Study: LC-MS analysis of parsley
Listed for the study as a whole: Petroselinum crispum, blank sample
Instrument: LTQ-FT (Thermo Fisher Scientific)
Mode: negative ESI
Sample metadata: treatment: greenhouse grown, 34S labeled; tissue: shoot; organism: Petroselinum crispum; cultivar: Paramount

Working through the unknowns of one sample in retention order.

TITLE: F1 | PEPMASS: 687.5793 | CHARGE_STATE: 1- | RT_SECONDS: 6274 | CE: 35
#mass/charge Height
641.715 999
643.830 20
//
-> Likely inorganic or metal-containing ion. Confidence 0.65.

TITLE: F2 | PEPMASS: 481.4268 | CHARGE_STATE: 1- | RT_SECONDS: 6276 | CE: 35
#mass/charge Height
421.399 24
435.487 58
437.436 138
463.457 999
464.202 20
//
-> Composition C30H57O4-; not identified further. A better scan would help confirm this. Some main peaks are unassigned, so the spectrum may be mixed.

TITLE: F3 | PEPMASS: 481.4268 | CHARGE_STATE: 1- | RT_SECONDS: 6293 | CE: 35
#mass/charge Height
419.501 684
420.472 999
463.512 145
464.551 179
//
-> Best ion formula, uncertain: C30H57O4-. A better scan would help confirm this. Some main peaks are unassigned, so the spectrum may be mixed.

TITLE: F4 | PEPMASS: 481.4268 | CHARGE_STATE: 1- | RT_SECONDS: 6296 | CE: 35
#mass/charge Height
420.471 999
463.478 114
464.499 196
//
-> Best ion formula, uncertain: C30H57O4-. A better scan would help confirm this. Some main peaks are unassigned, so the spectrum may be mixed.

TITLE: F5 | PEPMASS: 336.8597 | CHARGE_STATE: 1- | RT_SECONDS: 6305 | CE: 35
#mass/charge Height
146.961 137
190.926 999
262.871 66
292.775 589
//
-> Likely inorganic or metal-containing ion. A better scan would help confirm this. Confidence 0.78.

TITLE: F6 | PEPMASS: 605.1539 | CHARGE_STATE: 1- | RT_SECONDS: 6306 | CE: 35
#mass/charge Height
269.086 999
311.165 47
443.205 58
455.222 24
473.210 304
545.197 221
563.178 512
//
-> Composition C28H29O15-; not identified further. A better scan would help confirm this. Some main peaks are unassigned, so the spectrum may be mixed.

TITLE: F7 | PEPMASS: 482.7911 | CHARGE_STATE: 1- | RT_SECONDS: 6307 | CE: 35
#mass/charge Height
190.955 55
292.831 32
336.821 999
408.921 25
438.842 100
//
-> Likely inorganic or metal-containing ion. Confidence 0.65.

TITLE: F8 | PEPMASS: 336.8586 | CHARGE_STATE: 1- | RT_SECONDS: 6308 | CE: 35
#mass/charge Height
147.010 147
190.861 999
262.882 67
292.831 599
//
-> Likely inorganic or metal-containing ion. Confidence 0.65.
